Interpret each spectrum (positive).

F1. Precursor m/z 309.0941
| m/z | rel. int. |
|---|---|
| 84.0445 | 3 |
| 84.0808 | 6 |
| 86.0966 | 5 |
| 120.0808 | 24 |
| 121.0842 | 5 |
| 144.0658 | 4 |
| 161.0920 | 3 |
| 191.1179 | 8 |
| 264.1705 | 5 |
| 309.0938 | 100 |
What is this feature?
Low-mass fragments fit 161.0920 C6H13N2O3+, 144.0658 C6H10NO3+, 120.0808 C8H10N+, 86.0966 C5H12N+, 84.0808 C5H10N+, 84.0445 C4H6NO+. Often a marker: 120.0808 (phenylalanine immonium), 86.0966 (leucine or isoleucine immonium), 84.0808 (lysine or pipecolate immonium); isomers are possible. Ranked ion formulas (unconfirmed): C11H21N2O4S2+ 0.09. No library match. RT 105 s.

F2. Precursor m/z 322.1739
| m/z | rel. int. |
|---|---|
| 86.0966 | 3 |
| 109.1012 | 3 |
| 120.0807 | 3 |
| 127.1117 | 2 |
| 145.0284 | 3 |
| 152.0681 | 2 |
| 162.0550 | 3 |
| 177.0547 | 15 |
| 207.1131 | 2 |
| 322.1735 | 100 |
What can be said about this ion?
Best ion formula, uncertain: C14H25N3NaO4+. This spectrum alone may not be enough to confirm it. Estimated probability 0.66. RT 105 s.
Peak assignments: 322.1735 = precursor; 207.1131 = C11H15N2O2+ loss of C3H10NNaO2; 177.0547 = C10H9O3+ loss of C4H16N3NaO; 162.0550 = C9H8NO2+ loss of C5H17N2NaO2; 152.0681 = C6H11NNaO2+ loss of C8H14N2O2; 145.0284 = C9H5O2+ loss of C5H20N3NaO2; 127.1117 = C8H15O+ loss of C6H10N3NaO3; 120.0807 = C8H10N+; 109.1012 = C8H13+; 86.0966 = C5H12N+
Candidates for C14H25N3O4 [M+Na]+, with the chance of each: Leu-Ala-Pro, CC(C)CC(N)C(=O)NC(C)C(=O)N1CCCC1C(=O)O, p=14%; Ile-Ala-Pro, CCC(C)C(N)C(=O)NC(C)C(=O)N1CCCC1C(=O)O, p=6%; something else, p=80%

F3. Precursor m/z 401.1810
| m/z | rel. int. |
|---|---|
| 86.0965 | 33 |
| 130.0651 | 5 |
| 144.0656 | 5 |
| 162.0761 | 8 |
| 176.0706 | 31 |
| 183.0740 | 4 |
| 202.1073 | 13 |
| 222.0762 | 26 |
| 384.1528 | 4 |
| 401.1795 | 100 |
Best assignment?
Low-mass fragments fit 144.0656 C6H10NO3+, 130.0651 C9H8N+, 86.0965 C5H12N+. Often a marker: 86.0965 (leucine or isoleucine immonium); isomers are possible. Formula: undetermined. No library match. RT 105 s.

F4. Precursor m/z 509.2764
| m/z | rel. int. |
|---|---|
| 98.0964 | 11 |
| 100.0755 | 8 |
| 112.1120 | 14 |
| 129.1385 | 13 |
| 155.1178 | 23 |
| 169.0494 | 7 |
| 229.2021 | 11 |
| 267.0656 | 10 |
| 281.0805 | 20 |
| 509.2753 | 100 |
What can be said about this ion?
C28H37N4O5+; most likely C28H36N4O5 as [M+H]+. No structure assigned. A better scan would help confirm this. Estimated probability 0.89. RT 106 s.
Peak assignments: 509.2753 = precursor; 281.0805 = C17H13O4+; 229.2021 = C11H25N4O+; 169.0494 = C8H9O4+; 155.1178 = C8H15N2O+; 129.1385 = C7H17N2+; 112.1120 = C7H14N+; 100.0755 = C5H10NO+; 98.0964 = C6H12N+

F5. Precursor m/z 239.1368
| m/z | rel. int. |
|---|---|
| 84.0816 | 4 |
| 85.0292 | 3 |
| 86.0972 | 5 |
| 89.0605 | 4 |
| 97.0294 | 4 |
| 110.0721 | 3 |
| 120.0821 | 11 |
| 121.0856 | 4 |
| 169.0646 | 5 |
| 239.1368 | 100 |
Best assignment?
C10H20N2NaO3+; most likely C10H20N2O3 as [M+Na]+. No structure assigned. Class: Carboxylic acids and derivatives. This ion alone may not settle the call. Estimated probability 0.85. RT 107 s.
Peak assignments: 239.1368 = precursor; 97.0294 = C5H5O2+ loss of C5H15N2NaO; 89.0605 = C4H9O2+ loss of C6H11N2NaO; 86.0972 = C5H12N+ loss of C5H8NNaO3; 85.0292 = C4H5O2+ loss of C6H15N2NaO; 84.0816 = C5H10N+ loss of C5H10NNaO3

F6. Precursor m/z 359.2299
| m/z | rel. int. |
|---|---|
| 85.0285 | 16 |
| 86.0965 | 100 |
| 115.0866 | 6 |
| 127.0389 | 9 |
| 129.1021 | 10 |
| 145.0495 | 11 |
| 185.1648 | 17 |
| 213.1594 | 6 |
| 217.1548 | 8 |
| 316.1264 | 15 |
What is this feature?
Low-mass fragments fit 115.0866 C5H11N2O+, 86.0965 C5H12N+, 85.0285 C4H5O2+. Often a marker: 86.0965 (leucine or isoleucine immonium); isomers are possible. Formula: undetermined. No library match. RT 107 s.

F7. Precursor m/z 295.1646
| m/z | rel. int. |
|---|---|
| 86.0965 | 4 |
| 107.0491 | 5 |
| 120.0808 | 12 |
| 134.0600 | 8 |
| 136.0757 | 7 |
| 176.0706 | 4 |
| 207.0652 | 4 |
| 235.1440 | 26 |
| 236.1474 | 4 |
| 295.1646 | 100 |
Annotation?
C15H23N2O4+; most likely C15H22N2O4 as [M+H]+. No structure assigned. Estimated probability 0.72. RT 107 s.
Peak assignments: 295.1646 = precursor; 235.1440 = C13H19N2O2+ loss of C2H4O2; 207.0652 = C11H11O4+ loss of C4H12N2; 176.0706 = C10H10NO2+ loss of C5H13NO2; 136.0757 = C8H10NO+ loss of C7H13NO3; 134.0600 = C8H8NO+ loss of C7H15NO3; 120.0808 = C8H10N+ loss of C7H13NO4; 107.0491 = C7H7O+ loss of C8H16N2O3; 86.0965 = C5H12N+
Candidates for C15H22N2O4 [M+H]+, with the chance of each: 2-(6-aminohexanoylamino)-3-(4-hydroxyphenyl)propanoic acid, NCCCCCC(=O)NC(Cc1ccc(O)cc1)C(=O)O, p=7%; H-Tyr-Leu-OH, CC(C)CC(NC(=O)C(N)Cc1ccc(O)cc1)C(=O)O, p=3%; something else, p=90%

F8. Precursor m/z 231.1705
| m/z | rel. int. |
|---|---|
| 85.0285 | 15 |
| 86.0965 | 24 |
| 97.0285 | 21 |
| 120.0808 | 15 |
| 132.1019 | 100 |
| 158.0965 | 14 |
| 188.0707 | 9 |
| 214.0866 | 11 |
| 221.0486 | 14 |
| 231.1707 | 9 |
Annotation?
C11H23N2O3+; most likely C11H22N2O3 as [M+H]+. No structure assigned. Class: Carboxylic acids and derivatives. Estimated probability 0.82. RT 107 s.
Peak assignments: 231.1707 = precursor; 132.1019 = C6H14NO2+ loss of C5H9NO; 120.0808 = C8H10N+ loss of C3H13NO3; 97.0285 = C5H5O2+ loss of C6H18N2O; 86.0965 = C5H12N+ loss of C6H11NO3; 85.0285 = C4H5O2+ loss of C7H18N2O
Candidates for C11H22N2O3 [M+H]+, with the chance of each: Valylleucine, CC(C)CC(NC(=O)C(N)C(C)C)C(=O)O, p=15%; 2-(5-aminopentanoylamino)-4-methylpentanoic acid, CC(C)CC(NC(=O)CCCCN)C(=O)O, p=11%; something else, p=74%

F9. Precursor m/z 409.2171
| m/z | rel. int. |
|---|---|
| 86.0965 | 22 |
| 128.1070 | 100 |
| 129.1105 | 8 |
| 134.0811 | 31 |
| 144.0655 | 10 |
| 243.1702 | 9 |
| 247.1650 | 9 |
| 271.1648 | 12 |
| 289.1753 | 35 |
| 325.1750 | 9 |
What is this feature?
Low-mass fragments fit 144.0655 C6H10NO3+, 134.0811 C5H12NO3+, 86.0965 C5H12N+. Often a marker: 86.0965 (leucine or isoleucine immonium); isomers are possible. Ranked ion formulas (unconfirmed): C17H33N2O9+ 0.19. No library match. RT 107 s.

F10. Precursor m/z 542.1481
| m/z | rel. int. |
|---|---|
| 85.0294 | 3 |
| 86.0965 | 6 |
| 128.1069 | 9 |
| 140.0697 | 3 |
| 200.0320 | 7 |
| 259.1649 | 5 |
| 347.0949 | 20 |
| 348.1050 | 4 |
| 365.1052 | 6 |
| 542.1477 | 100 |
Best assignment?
Best ion formula, uncertain: C21H29NNaO14+. Estimated probability 0.83. RT 108 s.
Peak assignments: 542.1477 = precursor; 365.1052 = C12H22NaO11+ loss of C9H7NO3; 348.1050 = C15H19NNaO7+ loss of C6H10O7; 347.0949 = C12H20NaO10+ loss of C9H9NO4; 200.0320 = C9H7NNaO3+; 140.0697 = C7H10NO2+; 128.1069 = C7H14NO+; 86.0965 = C5H12N+; 85.0294 = C4H5O2+

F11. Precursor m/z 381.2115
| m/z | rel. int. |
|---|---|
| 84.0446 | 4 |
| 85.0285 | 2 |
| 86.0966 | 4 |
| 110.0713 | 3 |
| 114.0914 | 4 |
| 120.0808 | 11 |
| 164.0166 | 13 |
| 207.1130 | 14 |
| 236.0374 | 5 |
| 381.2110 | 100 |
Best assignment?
Low-mass fragments fit 120.0808 C8H10N+, 86.0966 C5H12N+, 85.0285 C4H5O2+, 84.0446 C4H6NO+. Often a marker: 120.0808 (phenylalanine immonium), 86.0966 (leucine or isoleucine immonium), 84.0446 (glutamate or glutamine fragment); isomers are possible. Formula: undetermined. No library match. RT 108 s.

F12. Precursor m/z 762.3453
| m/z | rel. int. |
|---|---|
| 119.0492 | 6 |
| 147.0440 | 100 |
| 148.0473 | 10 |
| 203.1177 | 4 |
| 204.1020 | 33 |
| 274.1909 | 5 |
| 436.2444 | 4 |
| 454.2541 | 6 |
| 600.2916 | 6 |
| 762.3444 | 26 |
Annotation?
C37H52N3O14+; most likely C37H51N3O14 as [M+H]+. No structure assigned. Estimated probability 0.86. RT 108 s.
Peak assignments: 762.3444 = precursor; 600.2916 = C31H42N3O9+ loss of C6H10O5; 454.2541 = C22H36N3O7+; 436.2444 = C22H34N3O6+; 274.1909 = C16H24N3O+; 204.1020 = C12H14NO2+; 203.1177 = C12H15N2O+; 147.0440 = C9H7O2+; 119.0492 = C8H7O+
Candidates for C37H51N3O14 [M+H]+, with the chance of each: O=C(C=Cc1ccc(OC2OC(CO)C(O)C(O)C2O)cc1)NCCCCNCCCNC(=O)C=Cc1ccc(OC2OC(CO)C(O)C(O)C2O)cc1 (in silico), p=13%; something else, p=87%

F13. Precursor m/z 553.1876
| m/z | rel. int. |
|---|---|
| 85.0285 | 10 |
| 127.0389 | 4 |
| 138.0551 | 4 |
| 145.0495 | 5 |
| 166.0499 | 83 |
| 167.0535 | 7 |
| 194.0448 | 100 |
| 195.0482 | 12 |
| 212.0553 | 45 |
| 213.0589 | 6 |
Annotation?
[M+NH4]+ of C21H29NO15; a weak lead is DIBOA dihexose, COc1ccc2c(c1)OC(OC1OC(CO)C(O)C(OC3OC(CO)C(O)C(O)C3O)C1O)C(=O)N2O or something close to it. Class: Benzoxazines. Estimated probability 0.53. RT 109 s.
Peak assignments: 212.0553 = C9H10NO5+; 194.0448 = C9H8NO4+; 166.0499 = C8H8NO3+; 145.0495 = C6H9O4+; 85.0285 = C4H5O2+
Candidates for C21H29NO15 [M+NH4]+, with the chance of each: DIBOA dihexose, COc1ccc2c(c1)OC(OC1OC(CO)C(O)C(OC3OC(CO)C(O)C(O)C3O)C1O)C(=O)N2O, p=26%; COc1ccc2c(c1)OC(OC1OC(CO)C(O)C(O)C1O)C(=O)N2OC1OC(CO)C(O)C(O)C1O, p=13%; COc1ccc2c(c1)OC(OC1OC(COC3OC(CO)C(O)C(O)C3O)C(O)C(O)C1O)C(=O)N2O (in silico), p=5%; COc1ccc2c(c1)OC(OC1OC(CO)C(OC3OC(CO)C(O)C(O)C3O)C(O)C1O)C(=O)N2O (in silico), p=3%; DIMBOA + O-Hex-Hex, COc1ccc2c(c1)OC(OC1OC(CO)C(O)C(O)C1OC1OC(CO)C(O)C(O)C1O)C(=O)N2O (in silico), p=3%; something else, p=50%

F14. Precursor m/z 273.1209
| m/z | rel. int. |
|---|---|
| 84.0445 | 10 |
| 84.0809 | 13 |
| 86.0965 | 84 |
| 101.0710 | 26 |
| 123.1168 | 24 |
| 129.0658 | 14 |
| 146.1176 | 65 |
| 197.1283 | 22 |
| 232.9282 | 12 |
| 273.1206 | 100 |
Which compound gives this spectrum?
Best ion formula, uncertain: C13H18N2NaO3+. This ion alone may not settle the call. Estimated probability 0.54. RT 110 s.
Peak assignments: 273.1206 = precursor; 197.1283 = C10H17N2O2+ loss of C3HNaO; 146.1176 = C7H16NO2+ loss of C6H2NNaO; 129.0658 = C5H9N2O2+ loss of C8H9NaO; 123.1168 = C9H15+ loss of C4H3N2NaO3; 101.0710 = C4H9N2O+ loss of C9H9NaO2; 86.0965 = C5H12N+ loss of C8H6NNaO3; 84.0809 = C5H10N+ loss of C8H8NNaO3; 84.0445 = C4H6NO+ loss of C9H12NNaO2

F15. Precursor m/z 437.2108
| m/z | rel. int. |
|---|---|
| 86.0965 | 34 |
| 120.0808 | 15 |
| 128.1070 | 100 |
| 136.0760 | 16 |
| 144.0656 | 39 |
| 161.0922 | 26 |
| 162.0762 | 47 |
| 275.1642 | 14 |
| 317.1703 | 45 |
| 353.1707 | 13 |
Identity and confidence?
Low-mass fragments fit 144.0656 C6H10NO3+, 136.0760 C8H10NO+, 120.0808 C8H10N+, 86.0965 C5H12N+. Often a marker: 136.0760 (tyrosine immonium), 120.0808 (phenylalanine immonium), 86.0965 (leucine or isoleucine immonium); isomers are possible. Formula: undetermined. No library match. RT 110 s.

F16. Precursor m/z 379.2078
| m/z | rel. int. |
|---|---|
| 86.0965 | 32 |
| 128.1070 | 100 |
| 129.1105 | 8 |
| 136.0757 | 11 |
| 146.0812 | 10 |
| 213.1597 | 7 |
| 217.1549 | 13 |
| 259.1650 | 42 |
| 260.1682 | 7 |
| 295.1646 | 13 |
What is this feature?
Best ion formula, uncertain: C16H31N2O8+. A better scan would help confirm this. Estimated probability 0.73. RT 111 s.
Peak assignments: 295.1646 = C15H23N2O4+ loss of CH8O4; 259.1650 = C12H23N2O4+ loss of C4H8O4; 217.1549 = C10H21N2O3+ loss of C6H10O5; 213.1597 = C11H21N2O2+ loss of C5H10O6; 146.0812 = C6H12NO3+; 136.0757 = C8H10NO+; 128.1070 = C7H14NO+; 86.0965 = C5H12N+

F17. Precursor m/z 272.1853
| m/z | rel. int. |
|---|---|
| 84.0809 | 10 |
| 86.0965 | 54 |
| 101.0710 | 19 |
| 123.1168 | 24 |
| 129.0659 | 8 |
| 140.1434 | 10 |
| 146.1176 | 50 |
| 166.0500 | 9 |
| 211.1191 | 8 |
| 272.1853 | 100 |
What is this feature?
Best ion formula, uncertain: C14H26NO4+. Estimated probability 0.71. RT 111 s.
Peak assignments: 272.1853 = precursor; 211.1191 = C11H17NO3+•; 146.1176 = C7H16NO2+ loss of C7H10O2; 140.1434 = C9H18N+ loss of C5H8O4; 123.1168 = C9H15+ loss of C5H11NO4; 86.0965 = C5H12N+ loss of C9H14O4; 84.0809 = C5H10N+ loss of C9H16O4
Candidates for C14H25NO4 [M+H]+, with the chance of each: CC1(C)CC(OC(=O)CCCC(=O)O)CC(C)(C)N1, p=23%; COC(=O)CCC(=O)OC1CC(C)(C)NC(C)(C)C1, p=4%; something else, p=73%

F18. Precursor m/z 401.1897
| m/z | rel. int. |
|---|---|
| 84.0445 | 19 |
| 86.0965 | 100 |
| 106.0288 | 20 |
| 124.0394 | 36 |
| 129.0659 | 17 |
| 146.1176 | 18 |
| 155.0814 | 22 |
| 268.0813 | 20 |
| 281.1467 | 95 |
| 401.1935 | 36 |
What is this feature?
Low-mass fragments fit 129.0659 C5H9N2O2+, 86.0965 C5H12N+, 84.0445 C4H6NO+. Often a marker: 86.0965 (leucine or isoleucine immonium), 84.0445 (glutamate or glutamine fragment); isomers are possible. Formula: undetermined. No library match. RT 111 s.

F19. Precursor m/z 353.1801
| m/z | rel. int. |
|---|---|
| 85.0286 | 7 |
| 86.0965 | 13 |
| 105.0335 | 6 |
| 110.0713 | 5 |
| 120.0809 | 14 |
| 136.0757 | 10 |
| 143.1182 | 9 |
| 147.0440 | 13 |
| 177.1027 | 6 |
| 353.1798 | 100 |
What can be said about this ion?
Low-mass fragments fit 143.1182 C7H15N2O+, 120.0809 C8H10N+, 86.0965 C5H12N+, 85.0286 C4H5O2+. Often a marker: 120.0809 (phenylalanine immonium), 86.0965 (leucine or isoleucine immonium); isomers are possible. Formula: undetermined. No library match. RT 112 s.

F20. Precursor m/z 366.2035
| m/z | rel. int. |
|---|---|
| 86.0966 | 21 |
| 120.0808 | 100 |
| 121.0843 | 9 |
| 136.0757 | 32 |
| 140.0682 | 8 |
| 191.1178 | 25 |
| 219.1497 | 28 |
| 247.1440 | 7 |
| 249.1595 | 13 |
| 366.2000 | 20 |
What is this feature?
Best ion formula, uncertain: C18H28N3O5+. This spectrum alone may not be enough to confirm it. Estimated probability 0.56. RT 112 s.
Peak assignments: 366.2000 = precursor; 249.1595 = C14H21N2O2+ loss of C4H7NO3; 247.1440 = C14H19N2O2+ loss of C4H9NO3; 219.1497 = C13H19N2O+ loss of C5H9NO4; 191.1178 = C11H15N2O+ loss of C7H13NO4; 136.0757 = C8H10NO+; 120.0808 = C8H10N+; 86.0966 = C5H12N+

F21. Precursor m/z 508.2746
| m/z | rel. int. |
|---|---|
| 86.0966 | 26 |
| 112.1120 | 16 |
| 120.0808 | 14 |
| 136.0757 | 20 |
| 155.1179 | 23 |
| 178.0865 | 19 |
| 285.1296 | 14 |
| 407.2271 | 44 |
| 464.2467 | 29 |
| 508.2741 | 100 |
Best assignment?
Low-mass fragments fit 120.0808 C8H10N+, 112.1120 C7H14N+, 86.0966 C5H12N+. Often a marker: 120.0808 (phenylalanine immonium), 86.0966 (leucine or isoleucine immonium); isomers are possible. Formula: undetermined. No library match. RT 112 s.

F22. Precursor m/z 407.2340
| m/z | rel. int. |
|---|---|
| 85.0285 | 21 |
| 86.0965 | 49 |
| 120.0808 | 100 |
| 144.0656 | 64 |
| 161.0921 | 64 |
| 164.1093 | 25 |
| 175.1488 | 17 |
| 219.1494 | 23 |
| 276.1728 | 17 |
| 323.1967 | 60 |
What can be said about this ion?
Low-mass fragments fit 161.0921 C6H13N2O3+, 144.0656 C6H10NO3+, 120.0808 C8H10N+, 86.0965 C5H12N+, 85.0285 C4H5O2+. Often a marker: 120.0808 (phenylalanine immonium), 86.0965 (leucine or isoleucine immonium); isomers are possible. Formula: undetermined. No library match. RT 112 s.

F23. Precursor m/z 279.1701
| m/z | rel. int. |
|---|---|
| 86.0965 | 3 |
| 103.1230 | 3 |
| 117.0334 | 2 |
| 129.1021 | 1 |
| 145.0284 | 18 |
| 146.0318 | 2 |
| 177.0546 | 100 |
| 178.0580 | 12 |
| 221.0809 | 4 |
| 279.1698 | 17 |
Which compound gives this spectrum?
Tentatively Feruloylcadaverine, COc1cc(C=CC(=O)NCCCCCN)ccc1O (C15H22N2O3, [M+H]+). Class: Cinnamic acids and derivatives. Estimated probability 0.68. RT 113 s.
Peak assignments: 279.1698 = precursor; 177.0546 = C10H9O3+ loss of C5H14N2; 145.0284 = C9H5O2+ loss of C6H18N2O
Candidates for C15H22N2O3 [M+H]+, with the chance of each: Feruloylcadaverine, COc1cc(C=CC(=O)NCCCCCN)ccc1O, p=68%; something else, p=32%

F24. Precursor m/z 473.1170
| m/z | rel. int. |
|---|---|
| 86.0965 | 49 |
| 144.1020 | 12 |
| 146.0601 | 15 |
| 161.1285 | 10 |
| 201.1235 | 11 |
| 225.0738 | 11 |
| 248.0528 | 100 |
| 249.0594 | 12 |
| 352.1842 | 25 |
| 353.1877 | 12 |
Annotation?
Likely metal adduct ion. Estimated probability 0.51. RT 114 s.

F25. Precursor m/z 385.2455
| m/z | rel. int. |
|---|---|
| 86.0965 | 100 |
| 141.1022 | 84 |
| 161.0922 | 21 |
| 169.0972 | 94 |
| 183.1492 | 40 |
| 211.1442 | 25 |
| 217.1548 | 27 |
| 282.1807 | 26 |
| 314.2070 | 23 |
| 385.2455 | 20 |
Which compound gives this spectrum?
C18H33N4O5+; most likely C18H32N4O5 as [M+H]+. No structure assigned. A better scan would help confirm this. Estimated probability 0.72. RT 114 s.
Peak assignments: 385.2455 = precursor; 314.2070 = C15H28N3O4+ loss of C3H5NO; 282.1807 = C14H24N3O3+ loss of C4H9NO2; 217.1548 = C10H21N2O3+ loss of C8H12N2O2; 211.1442 = C11H19N2O2+ loss of C7H14N2O3; 183.1492 = C10H19N2O+; 169.0972 = C8H13N2O2+; 161.0922 = C6H13N2O3+; 141.1022 = C7H13N2O+; 86.0965 = C5H12N+
Candidates for C18H32N4O5 [M+H]+, with the chance of each: CC(C)CC(NC(=O)C1CCCN1C(=O)C(N)C(C)C)C(=O)NCC(=O)O (in silico), p=11%; CCC(C)C(NC(=O)C1CCCN1C(=O)C(N)C(C)C)C(=O)NCC(=O)O (in silico), p=3%; something else, p=86%

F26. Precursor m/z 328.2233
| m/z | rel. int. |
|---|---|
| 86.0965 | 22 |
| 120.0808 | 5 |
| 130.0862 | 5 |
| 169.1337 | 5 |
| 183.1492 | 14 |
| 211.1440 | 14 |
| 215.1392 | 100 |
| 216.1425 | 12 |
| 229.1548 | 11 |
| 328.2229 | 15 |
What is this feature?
[M+H]+ of C16H29N3O4; a weak lead is CCC(C)C(NC(=O)C1CCCN1C(=O)C(N)C(C)C)C(=O)O or something close to it. Estimated probability 0.52. RT 115 s.
Peak assignments: 328.2229 = precursor; 229.1548 = C11H21N2O3+ loss of C5H9NO; 215.1392 = C10H19N2O3+ loss of C6H11NO; 211.1440 = C11H19N2O2+ loss of C5H11NO2; 183.1492 = C10H19N2O+ loss of C6H11NO3; 169.1337 = C9H17N2O+ loss of C7H13NO3; 130.0862 = C6H12NO2+ loss of C10H18N2O2; 120.0808 = C8H10N+; 86.0965 = C5H12N+
Candidates for C16H29N3O4 [M+H]+, with the chance of each: Ile-Pro-Val, CCC(C)C(N)C(=O)N1CCCC1C(=O)NC(C(=O)O)C(C)C, p=28%; Leu-Pro-Val, CC(C)CC(N)C(=O)N1CCCC1C(=O)NC(C(=O)O)C(C)C, p=14%; Diprotin B, CC(C)CC(NC(=O)C1CCCN1C(=O)C(N)C(C)C)C(=O)O, p=8%; CCC(C)C(NC(=O)C1CCCN1C(=O)C(N)C(C)C)C(=O)O, p=6%; something else, p=44%

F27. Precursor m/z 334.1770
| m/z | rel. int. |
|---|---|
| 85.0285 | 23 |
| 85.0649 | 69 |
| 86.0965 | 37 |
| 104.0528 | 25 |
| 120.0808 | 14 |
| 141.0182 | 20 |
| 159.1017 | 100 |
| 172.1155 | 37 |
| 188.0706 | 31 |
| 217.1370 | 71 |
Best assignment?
Low-mass fragments fit 120.0808 C8H10N+, 86.0965 C5H12N+, 85.0285 C4H5O2+. Often a marker: 86.0965 (leucine or isoleucine immonium); isomers are possible. Formula: undetermined. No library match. RT 115 s.

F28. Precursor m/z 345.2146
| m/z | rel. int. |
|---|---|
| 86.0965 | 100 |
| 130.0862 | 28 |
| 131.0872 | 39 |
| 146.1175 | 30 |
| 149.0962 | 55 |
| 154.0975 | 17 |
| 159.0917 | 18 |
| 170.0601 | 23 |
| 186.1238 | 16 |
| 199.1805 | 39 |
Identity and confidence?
Low-mass fragments fit 86.0965 C5H12N+. Often a marker: 86.0965 (leucine or isoleucine immonium); isomers are possible. Ranked ion formulas (unconfirmed): C15H29N4O5+ 0.26. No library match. RT 116 s.

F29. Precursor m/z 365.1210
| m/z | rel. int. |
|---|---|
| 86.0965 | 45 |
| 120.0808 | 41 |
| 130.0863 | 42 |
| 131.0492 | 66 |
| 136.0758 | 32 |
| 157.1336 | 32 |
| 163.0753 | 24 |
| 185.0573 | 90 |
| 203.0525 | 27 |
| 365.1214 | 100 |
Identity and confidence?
Mass differences fit C6H12O6 to 185.0573. Low-mass fragments fit 120.0808 C8H10N+, 86.0965 C5H12N+. Often a marker: 120.0808 (phenylalanine immonium), 86.0965 (leucine or isoleucine immonium); isomers are possible. Formula: undetermined. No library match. RT 116 s.

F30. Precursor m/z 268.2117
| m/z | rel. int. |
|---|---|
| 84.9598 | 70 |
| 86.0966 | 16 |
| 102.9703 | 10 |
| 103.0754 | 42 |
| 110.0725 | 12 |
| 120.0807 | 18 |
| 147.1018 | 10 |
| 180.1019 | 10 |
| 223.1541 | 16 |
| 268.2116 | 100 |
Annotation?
Best ion formula, uncertain: C12H30NO5+. A better scan would help confirm this. Estimated probability 0.76. RT 117 s.
Peak assignments: 268.2116 = precursor; 223.1541 = C10H23O5+ loss of C2H7N; 147.1018 = C7H15O3+ loss of C5H15NO2; 103.0754 = C5H11O2+ loss of C7H19NO3

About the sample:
Species: Zea mays with Bacillus subtilis
Acquired on: Q-Exactive
Preparation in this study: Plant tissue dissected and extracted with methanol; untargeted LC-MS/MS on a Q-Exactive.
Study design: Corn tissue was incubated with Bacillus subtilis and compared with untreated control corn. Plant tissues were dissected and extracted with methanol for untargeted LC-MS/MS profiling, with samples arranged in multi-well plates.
Material: corn plant tissue
Treatment: Bacillus subtilis inoculation
Extract: methanol
Study: Corn-Bacillus Interaction V
